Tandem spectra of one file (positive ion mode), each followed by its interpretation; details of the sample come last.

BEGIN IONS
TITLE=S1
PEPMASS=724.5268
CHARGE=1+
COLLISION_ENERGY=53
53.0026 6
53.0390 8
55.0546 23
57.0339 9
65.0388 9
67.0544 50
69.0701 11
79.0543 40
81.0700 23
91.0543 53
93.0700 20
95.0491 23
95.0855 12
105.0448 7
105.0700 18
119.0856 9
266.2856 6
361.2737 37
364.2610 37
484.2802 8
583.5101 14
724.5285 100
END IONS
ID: C41H75NO7P+; most likely C41H74NO7P as [M+H]+. No structure assigned. Class: Glycerophospholipids. Retention 390 s.
Assigned peaks: 724.5285 precursor; 583.5101 C39H67O3+; 364.2610 C18H39NO4P+; 361.2737 C23H37O3+; 119.0856 C9H11+; 105.0700 C8H9+; 95.0855 C7H11+; 95.0491 C6H7O+; 93.0700 C7H9+; 91.0543 C7H7+; 81.0700 C6H9+; 79.0543 C6H7+; 69.0701 C5H9+; 67.0544 C5H7+; 65.0388 C5H5+; 57.0339 C3H5O+; 55.0546 C4H7+; 53.0390 C4H5+; 53.0026 C3HO+

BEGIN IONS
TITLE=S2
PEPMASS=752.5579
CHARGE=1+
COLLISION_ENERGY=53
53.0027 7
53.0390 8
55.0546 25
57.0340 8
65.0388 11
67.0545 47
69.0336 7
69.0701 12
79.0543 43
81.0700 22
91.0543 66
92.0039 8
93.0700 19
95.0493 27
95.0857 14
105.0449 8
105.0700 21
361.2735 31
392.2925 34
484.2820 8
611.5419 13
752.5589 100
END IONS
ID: C43H79NO7P+; most likely C43H78NO7P as [M+H]+. No structure assigned. Class: Glycerophospholipids. Retention 390 s.
Assigned peaks: 752.5589 precursor; 611.5419 C41H71O3+; 484.2820 C25H43NO6P+; 392.2925 C20H43NO4P+; 361.2735 C23H37O3+; 105.0700 C8H9+; 95.0857 C7H11+; 95.0493 C6H7O+; 93.0700 C7H9+; 91.0543 C7H7+; 81.0700 C6H9+; 79.0543 C6H7+; 69.0701 C5H9+; 69.0336 C4H5O+; 67.0545 C5H7+; 65.0388 C5H5+; 57.0340 C3H5O+; 55.0546 C4H7+; 53.0390 C4H5+; 53.0027 C3HO+

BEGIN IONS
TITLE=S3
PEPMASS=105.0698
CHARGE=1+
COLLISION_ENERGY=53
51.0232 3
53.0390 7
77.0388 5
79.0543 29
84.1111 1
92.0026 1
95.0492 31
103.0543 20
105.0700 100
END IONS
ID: Ion formula C8H9+; adduct and structure open. Possibly formed in the source. Retention 383 s.

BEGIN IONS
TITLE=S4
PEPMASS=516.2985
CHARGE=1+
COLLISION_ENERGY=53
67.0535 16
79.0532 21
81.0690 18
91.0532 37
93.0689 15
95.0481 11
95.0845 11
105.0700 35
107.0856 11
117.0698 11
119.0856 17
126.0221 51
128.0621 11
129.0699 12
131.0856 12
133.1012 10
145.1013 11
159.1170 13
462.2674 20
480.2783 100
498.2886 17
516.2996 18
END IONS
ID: [M+H]+ of C26H45NO7S; a weak lead is taurohyocholic acid, CC(CCC(=O)NCCS(=O)(=O)O)C1CCC2C3C(O)C(O)C4CC(O)CCC4(C)C3CCC12C or something close to it. Retention 386 s.
Assigned peaks: 516.2996 precursor; 498.2886 C26H44NO6S+ (H2O lost); 480.2783 C26H42NO5S+ (2 H2O lost); 462.2674 C26H40NO4S+ (3 H2O lost); 159.1170 C12H15+; 145.1013 C11H13+; 133.1012 C10H13+; 131.0856 C10H11+; 129.0699 C10H9+; 128.0621 C10H8+•; 126.0221 C2H8NO3S+; 119.0856 C9H11+; 117.0698 C9H9+; 107.0856 C8H11+; 105.0700 C8H9+; 67.0535 C5H7+

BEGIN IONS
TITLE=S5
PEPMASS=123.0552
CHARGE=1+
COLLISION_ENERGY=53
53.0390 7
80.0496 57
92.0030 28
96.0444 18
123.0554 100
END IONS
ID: Likely Nicotinamide, NC(=O)c1cccnc1 (C6H6N2O, [M+H]+). Class: Pyridines and derivatives. Retention 399 s.
Structure candidates for C6H6N2O [M+H]+, most likely first: Nicotinamide, NC(=O)c1cccnc1 (88%); Isonicotinamide, NC(=O)c1ccncc1 (4%); something else (8%)
Assigned peaks: 123.0554 precursor; 96.0444 C5H6NO+ (HCN lost); 80.0496 C5H6N+ (HNCO lost); 53.0390 C4H5+ (C2H2N2O lost)

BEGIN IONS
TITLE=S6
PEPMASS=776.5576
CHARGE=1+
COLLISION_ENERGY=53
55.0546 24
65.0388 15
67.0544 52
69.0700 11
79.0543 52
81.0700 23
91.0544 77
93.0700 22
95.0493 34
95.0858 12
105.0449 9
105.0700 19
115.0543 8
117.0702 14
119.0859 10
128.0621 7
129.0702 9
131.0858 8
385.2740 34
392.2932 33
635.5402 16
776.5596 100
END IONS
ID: Ion formula probably C45H79NO7P+. Retention 386 s.
Assigned peaks: 776.5596 precursor; 635.5402 C43H71O3+; 392.2932 C20H43NO4P+; 385.2740 C25H37O3+; 131.0858 C10H11+; 129.0702 C10H9+; 119.0859 C9H11+; 117.0702 C9H9+; 115.0543 C9H7+; 105.0700 C8H9+; 95.0858 C7H11+; 95.0493 C6H7O+; 93.0700 C7H9+; 91.0544 C7H7+; 81.0700 C6H9+; 79.0543 C6H7+; 69.0700 C5H9+; 67.0544 C5H7+; 65.0388 C5H5+; 55.0546 C4H7+

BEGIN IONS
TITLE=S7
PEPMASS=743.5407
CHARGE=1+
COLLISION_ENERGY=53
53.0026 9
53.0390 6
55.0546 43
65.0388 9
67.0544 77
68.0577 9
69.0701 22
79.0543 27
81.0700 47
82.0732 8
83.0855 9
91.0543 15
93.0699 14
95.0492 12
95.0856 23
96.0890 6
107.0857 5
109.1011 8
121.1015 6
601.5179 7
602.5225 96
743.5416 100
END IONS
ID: Ion formula C41H77NO8P+; adduct and structure open. The selected precursor is its M+1 isotope peak. Retention 403 s.

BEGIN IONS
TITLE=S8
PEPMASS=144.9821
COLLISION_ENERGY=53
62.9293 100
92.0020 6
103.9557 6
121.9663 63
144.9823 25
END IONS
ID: Reads as inorganic or metal-containing ion. Retention 400 s.

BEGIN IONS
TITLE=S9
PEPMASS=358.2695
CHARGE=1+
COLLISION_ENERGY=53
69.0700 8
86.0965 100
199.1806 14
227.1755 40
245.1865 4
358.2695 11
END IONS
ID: C18H36N3O4+; most likely C18H35N3O4 as [M+H]+. No structure assigned. Retention 393 s.
Structure candidates for C18H35N3O4 [M+H]+, most likely first: Leu-leu-leu, CC(C)CC(N)C(=O)NC(CC(C)C)C(=O)NC(CC(C)C)C(=O)O (15%); Ile-Ile-Ile, CCC(C)C(N)C(=O)NC(C(=O)NC(C(=O)O)C(C)CC)C(C)CC (4%); something else (81%)
Assigned peaks: 358.2695 precursor; 245.1865 C12H25N2O3+; 227.1755 C12H23N2O2+; 199.1806 C11H23N2O+; 86.0965 C5H12N+; 69.0700 C5H9+

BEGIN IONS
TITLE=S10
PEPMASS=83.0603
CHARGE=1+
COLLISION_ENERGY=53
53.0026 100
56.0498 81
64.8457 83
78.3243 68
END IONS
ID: C4H7N2+; most likely C4H6N2 as [M+H]+. No structure assigned. Much of the strong signal is not assigned to this ion. Retention 393 s.

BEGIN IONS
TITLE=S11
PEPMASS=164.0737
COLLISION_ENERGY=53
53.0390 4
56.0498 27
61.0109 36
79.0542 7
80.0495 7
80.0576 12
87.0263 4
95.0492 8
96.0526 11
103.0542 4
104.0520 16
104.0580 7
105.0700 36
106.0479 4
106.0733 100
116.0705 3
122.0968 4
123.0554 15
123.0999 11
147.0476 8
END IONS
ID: Ion formula C6H14NO2S+; adduct and structure open. Much of the strong signal is not assigned to this ion. Retention 383 s.

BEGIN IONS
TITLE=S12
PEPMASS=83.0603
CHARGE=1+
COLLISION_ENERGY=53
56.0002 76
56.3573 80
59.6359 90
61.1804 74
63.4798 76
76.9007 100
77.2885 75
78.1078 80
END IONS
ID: Ion formula probably C4H7N2+. Much of the strong signal is not assigned to this ion. Retention 389 s.

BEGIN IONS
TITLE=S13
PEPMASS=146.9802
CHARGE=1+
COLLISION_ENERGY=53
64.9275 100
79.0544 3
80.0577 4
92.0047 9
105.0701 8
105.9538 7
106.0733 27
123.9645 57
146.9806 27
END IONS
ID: Reads as inorganic or metal-containing ion. A better scan would help confirm this. Retention 386 s.

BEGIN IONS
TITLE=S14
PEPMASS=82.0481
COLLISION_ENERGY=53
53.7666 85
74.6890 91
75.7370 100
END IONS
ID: Ion formula C4H5N2+; adduct and structure open. The selected precursor is its M+1 isotope peak. Retention 404 s.

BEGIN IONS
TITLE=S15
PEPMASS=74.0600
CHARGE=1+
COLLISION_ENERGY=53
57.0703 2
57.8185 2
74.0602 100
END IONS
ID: Ion formula C3H8NO+; adduct and structure open. A better scan would help confirm this. Retention 387 s.

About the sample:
Acquired on: Thermo Q Exactive Orbitrap
Run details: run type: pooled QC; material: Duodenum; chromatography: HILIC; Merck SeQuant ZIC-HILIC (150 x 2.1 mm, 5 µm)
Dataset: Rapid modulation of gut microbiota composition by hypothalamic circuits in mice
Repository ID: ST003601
